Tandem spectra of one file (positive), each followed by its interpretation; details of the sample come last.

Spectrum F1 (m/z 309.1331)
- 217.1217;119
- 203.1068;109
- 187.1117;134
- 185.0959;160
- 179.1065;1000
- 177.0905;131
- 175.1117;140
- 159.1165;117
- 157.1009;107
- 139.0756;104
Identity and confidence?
Low-mass fragments fit 159.1165 C12H15+, 157.1009 C12H13+, 139.0756 C8H11O2+. No formula scored well. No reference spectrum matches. Eluted at 129 s.

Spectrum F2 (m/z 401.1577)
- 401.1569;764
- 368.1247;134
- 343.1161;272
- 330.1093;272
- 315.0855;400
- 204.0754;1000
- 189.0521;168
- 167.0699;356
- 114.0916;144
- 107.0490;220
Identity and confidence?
Low-mass fragments fit 114.0916 C6H12NO+, 107.0490 C7H7O+. No formula scored well. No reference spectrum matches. Eluted at 130 s.

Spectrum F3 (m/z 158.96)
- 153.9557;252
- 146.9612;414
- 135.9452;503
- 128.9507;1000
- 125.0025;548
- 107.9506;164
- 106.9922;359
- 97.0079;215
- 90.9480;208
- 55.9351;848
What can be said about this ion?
Reads as inorganic or metal-containing ion. (p = 0.80). Eluted at 130 s.

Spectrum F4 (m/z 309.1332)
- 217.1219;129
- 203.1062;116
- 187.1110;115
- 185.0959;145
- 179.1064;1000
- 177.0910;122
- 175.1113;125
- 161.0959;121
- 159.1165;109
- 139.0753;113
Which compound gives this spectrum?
Low-mass fragments fit 161.0959 C11H13O+, 159.1165 C12H15+. No formula scored well. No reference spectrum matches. Eluted at 132 s.

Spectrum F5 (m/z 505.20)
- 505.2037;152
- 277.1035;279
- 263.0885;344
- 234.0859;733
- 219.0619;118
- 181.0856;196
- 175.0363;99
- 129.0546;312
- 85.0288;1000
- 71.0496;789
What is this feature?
Low-mass fragments fit 129.0546 C6H9O3+, 85.0288 C4H5O2+, 71.0496 C4H7O+. No formula scored well. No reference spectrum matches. Eluted at 132 s.

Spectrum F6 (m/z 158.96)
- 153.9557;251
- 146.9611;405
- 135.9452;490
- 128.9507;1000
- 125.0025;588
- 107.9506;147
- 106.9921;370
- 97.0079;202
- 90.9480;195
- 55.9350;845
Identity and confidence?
Reads as inorganic or metal-containing ion. (p = 0.80). Eluted at 133 s.

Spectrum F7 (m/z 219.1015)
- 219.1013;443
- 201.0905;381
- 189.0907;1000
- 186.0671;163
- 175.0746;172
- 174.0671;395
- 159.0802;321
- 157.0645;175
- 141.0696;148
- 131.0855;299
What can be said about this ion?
Low-mass fragments fit 159.0802 C11H11O+, 157.0645 C11H9O+, 141.0696 C11H9+, 131.0855 C10H11+. No formula scored well. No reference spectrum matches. Eluted at 133 s.

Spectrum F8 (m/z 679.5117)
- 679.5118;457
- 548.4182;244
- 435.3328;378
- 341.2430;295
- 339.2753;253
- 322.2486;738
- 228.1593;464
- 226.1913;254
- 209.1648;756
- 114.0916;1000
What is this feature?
Low-mass fragments fit 114.0916 C6H12NO+. No formula scored well. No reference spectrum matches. Eluted at 137 s.

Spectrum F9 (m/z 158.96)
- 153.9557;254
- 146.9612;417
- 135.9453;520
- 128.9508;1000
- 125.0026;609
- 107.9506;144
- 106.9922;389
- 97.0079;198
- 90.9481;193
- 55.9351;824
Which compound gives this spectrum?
Reads as inorganic or metal-containing ion. (p = 0.80). Eluted at 139 s.

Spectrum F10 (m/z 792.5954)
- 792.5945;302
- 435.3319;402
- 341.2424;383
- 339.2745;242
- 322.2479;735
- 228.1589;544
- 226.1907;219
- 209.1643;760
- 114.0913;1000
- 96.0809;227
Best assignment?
Low-mass fragments fit 114.0913 C6H12NO+, 96.0809 C6H10N+. No formula scored well. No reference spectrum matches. Eluted at 144 s.

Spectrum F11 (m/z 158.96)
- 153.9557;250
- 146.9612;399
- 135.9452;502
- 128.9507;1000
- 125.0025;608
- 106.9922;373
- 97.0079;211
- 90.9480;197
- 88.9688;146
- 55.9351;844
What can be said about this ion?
Reads as inorganic or metal-containing ion. (p = 0.80). Eluted at 147 s.

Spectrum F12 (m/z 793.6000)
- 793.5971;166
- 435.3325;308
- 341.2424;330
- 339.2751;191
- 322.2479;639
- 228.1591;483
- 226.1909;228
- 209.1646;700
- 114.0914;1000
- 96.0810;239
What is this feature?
Low-mass fragments fit 114.0914 C6H12NO+, 96.0810 C6H10N+. No formula scored well. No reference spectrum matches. Eluted at 148 s.

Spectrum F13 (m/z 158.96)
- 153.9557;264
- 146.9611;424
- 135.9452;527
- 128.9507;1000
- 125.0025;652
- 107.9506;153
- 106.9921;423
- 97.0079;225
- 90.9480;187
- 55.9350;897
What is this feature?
Reads as inorganic or metal-containing ion. (p = 0.80). Eluted at 154 s.

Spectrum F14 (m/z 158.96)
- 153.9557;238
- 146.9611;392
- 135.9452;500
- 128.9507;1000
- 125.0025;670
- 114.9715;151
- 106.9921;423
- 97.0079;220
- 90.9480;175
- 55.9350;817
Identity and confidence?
Reads as inorganic or metal-containing ion. (p = 0.80). Eluted at 158 s.

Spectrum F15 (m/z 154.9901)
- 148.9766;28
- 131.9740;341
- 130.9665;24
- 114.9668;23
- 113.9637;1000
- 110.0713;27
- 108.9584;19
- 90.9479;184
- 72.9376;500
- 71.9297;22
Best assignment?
Reads as inorganic or metal-containing ion. (p = 0.80). Eluted at 161 s.

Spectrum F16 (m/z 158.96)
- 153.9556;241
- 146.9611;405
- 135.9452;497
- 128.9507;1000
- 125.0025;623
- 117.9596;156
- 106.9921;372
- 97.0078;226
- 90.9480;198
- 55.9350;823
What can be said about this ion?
Reads as inorganic or metal-containing ion. (p = 0.80). Eluted at 161 s.

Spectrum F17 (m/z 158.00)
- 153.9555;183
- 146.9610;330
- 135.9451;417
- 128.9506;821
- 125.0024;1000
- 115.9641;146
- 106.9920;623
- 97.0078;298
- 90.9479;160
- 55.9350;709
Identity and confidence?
Reads as inorganic or metal-containing ion. (p = 0.80). Eluted at 161 s.

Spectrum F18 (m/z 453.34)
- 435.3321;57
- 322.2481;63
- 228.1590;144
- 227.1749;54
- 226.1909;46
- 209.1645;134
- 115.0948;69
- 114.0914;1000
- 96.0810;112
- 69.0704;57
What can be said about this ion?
Low-mass fragments fit 114.0914 C6H12NO+, 96.0810 C6H10N+, 69.0704 C5H9+. No formula scored well. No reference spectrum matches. Eluted at 162 s.

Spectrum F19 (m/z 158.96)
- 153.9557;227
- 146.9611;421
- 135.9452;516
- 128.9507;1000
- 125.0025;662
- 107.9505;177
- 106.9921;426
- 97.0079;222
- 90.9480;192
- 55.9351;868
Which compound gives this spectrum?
Reads as inorganic or metal-containing ion. (p = 0.80). Eluted at 164 s.

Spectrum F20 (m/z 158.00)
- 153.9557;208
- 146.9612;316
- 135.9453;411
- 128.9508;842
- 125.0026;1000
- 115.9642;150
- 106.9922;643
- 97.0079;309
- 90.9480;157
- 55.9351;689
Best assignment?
Reads as inorganic or metal-containing ion. (p = 0.80). Eluted at 165 s.

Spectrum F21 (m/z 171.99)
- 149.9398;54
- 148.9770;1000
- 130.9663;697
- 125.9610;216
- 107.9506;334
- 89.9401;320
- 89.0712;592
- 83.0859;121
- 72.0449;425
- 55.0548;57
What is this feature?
Reads as inorganic or metal-containing ion. (p = 0.80). Eluted at 166 s.

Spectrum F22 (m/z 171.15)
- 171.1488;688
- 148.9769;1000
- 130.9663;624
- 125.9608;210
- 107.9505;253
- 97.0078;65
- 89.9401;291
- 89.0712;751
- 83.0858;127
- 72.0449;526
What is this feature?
Low-mass fragments fit 89.0712 C3H9N2O+, 83.0858 C6H11+, 72.0449 C3H6NO+. No formula scored well. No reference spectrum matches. Eluted at 166 s.

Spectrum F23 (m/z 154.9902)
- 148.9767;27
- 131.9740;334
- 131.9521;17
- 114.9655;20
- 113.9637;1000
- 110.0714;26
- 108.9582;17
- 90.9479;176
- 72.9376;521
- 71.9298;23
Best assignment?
Reads as inorganic or metal-containing ion. (p = 0.80). Eluted at 168 s.

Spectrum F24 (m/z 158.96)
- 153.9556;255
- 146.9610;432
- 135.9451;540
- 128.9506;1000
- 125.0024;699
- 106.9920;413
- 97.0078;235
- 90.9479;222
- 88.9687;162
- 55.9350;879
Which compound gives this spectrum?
Reads as inorganic or metal-containing ion. (p = 0.80). Eluted at 168 s.

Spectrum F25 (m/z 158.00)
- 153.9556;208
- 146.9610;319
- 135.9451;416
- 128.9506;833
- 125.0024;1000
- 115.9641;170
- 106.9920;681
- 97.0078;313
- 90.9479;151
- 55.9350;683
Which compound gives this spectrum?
Reads as inorganic or metal-containing ion. (p = 0.80). Eluted at 168 s.

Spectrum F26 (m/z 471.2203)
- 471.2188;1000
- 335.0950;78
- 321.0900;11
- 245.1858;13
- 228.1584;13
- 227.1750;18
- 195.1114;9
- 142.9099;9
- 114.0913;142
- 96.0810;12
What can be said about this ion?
Low-mass fragments fit 114.0913 C6H12NO+, 96.0810 C6H10N+. No formula scored well. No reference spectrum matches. Eluted at 168 s.

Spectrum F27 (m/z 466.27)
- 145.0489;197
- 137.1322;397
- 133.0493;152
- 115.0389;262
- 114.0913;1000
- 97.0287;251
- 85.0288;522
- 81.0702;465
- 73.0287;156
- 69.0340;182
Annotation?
Low-mass fragments fit 137.1322 C10H17+, 115.0389 C5H7O3+, 114.0913 C6H12NO+, 97.0287 C5H5O2+, 85.0288 C4H5O2+, 81.0702 C6H9+, 73.0287 C3H5O2+, 69.0340 C4H5O+. No formula scored well. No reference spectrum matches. Eluted at 169 s.

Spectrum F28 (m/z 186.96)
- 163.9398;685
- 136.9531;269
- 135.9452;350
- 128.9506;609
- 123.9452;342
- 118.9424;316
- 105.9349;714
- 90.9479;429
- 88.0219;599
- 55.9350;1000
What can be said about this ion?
Reads as inorganic or metal-containing ion. (p = 0.80). Eluted at 169 s.

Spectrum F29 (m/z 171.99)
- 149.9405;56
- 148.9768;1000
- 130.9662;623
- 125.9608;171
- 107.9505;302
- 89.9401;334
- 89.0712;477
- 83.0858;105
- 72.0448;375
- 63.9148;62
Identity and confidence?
Reads as inorganic or metal-containing ion. (p = 0.80). Eluted at 169 s.

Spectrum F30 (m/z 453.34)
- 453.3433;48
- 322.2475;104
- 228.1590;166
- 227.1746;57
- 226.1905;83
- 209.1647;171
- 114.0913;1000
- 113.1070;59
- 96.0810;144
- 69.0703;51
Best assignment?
Low-mass fragments fit 114.0913 C6H12NO+, 113.1070 C6H13N2+, 96.0810 C6H10N+, 69.0703 C5H9+. No formula scored well. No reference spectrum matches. Eluted at 169 s.

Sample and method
Organism: Euphorbiaceae
MS platform: Q-Exactive Plus
Preparation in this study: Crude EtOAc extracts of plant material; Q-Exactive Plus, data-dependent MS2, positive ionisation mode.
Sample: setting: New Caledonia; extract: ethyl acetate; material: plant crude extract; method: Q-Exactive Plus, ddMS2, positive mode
Project: New Caledonian Euphorbiaceae part1
Keywords: euphorbiaceae, new-caledonia
